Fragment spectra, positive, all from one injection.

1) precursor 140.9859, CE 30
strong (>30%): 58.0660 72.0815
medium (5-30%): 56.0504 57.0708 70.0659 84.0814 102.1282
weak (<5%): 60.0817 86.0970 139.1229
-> No confident match or formula. The spectrum may be mixed. Retention time: 9.0 min.

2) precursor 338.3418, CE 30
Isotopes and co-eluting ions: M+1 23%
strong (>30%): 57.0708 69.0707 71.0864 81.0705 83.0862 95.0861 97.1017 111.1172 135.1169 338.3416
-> Probably FA 22:1 amide, C22H43NO, as [M+H]+. (p = 0.85). Retention time: 8.9 min.
Peak assignments: 57.0708: C4H9+; 69.0707: C5H9+; 71.0864: C5H11+; 81.0705: C6H9+; 83.0862: C6H11+; 95.0861: C7H11+; 97.1017: C7H13+; 111.1172: C8H15+; 135.1169: C10H15+; 338.3416: C22H44NO+ precursor

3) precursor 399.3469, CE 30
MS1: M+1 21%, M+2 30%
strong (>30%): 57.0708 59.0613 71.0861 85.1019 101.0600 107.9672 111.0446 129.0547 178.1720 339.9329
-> C24H47O4+; most likely C24H46O4 as [M+H]+. No structure assigned. (p = 0.72). Retention time: 8.9 min.
Possible structures for C24H46O4 [M+H]+ (probability): bis(7-methyloctyl) 3-methylpentanedioate, CC(C)CCCCCCOC(=O)CC(C)CC(=O)OCCCCCCC(C)C: 5%; Dilauroyl peroxide, CCCCCCCCCCCC(=O)OOC(=O)CCCCCCCCCCC: 5%; bis(7-methyloctyl) hexanedioate, CC(C)CCCCCCOC(=O)CCCCC(=O)OCCCCCCC(C)C: 4%; none of these: 86%
Peak assignments: 57.0708: C4H9+; 71.0861: C5H11+; 85.1019: C6H13+; 101.0600: C5H9O2+; 111.0446: C6H7O2+; 129.0547: C6H9O3+

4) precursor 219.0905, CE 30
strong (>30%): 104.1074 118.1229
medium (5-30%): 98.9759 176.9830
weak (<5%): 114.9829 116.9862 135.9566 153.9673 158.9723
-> By mass alone: 118.1229 C6H16NO+, 104.1074 C5H14NO+. Often a marker: 104.1074 (choline); isomers are possible. The spectrum may be mixed. Retention time: 8.9 min.

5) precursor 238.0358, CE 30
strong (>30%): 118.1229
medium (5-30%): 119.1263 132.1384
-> No confident match or formula. The spectrum may be mixed. Retention time: 8.9 min.

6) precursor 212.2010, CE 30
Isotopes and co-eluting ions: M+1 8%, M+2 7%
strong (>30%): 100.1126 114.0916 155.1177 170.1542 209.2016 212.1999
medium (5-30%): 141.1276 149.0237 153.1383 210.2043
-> C13H26NO+; most likely C13H25NO as [M+H]+. No structure assigned. Much of the strong signal is not assigned to this ion. Retention time: 8.9 min.

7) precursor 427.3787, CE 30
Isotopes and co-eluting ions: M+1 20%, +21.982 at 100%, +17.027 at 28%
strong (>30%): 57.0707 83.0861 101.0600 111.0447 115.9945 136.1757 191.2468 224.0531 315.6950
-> Best ion formula, uncertain: C26H51O4+. Class: Fatty Acyls. (p = 0.73). Retention time: 8.9 min.
Possible structures for C26H50O4 [M+H]+ (probability): bis(8-methylnonyl) hexanedioate, CC(C)CCCCCCCOC(=O)CCCCC(=O)OCCCCCCCC(C)C: 46%; didecyl hexanedioate, CCCCCCCCCCOC(=O)CCCCC(=O)OCCCCCCCCCC: 3%; none of these: 51%
Peak assignments: 57.0707: C4H9+; 83.0861: C6H11+; 101.0600: C5H9O2+; 111.0447: C6H7O2+

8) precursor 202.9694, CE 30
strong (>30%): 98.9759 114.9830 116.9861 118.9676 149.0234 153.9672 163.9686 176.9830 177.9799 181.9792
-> Likely inorganic or metal-containing ion. (p = 0.80) The spectrum may be mixed. Retention time: 8.9 min.

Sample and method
Sample origin: Homo sapiens
Instrument: Thermo Q Exactive Orbitrap
Sample metadata: material: cultured cells; strain: mobilized peripheral blood CD34+ cells; group: mPB-CD34+; chromatography: Reversed phase; ACQUITY UPLC HSS T3 (150 x 2.1mm,1.8um)
Study: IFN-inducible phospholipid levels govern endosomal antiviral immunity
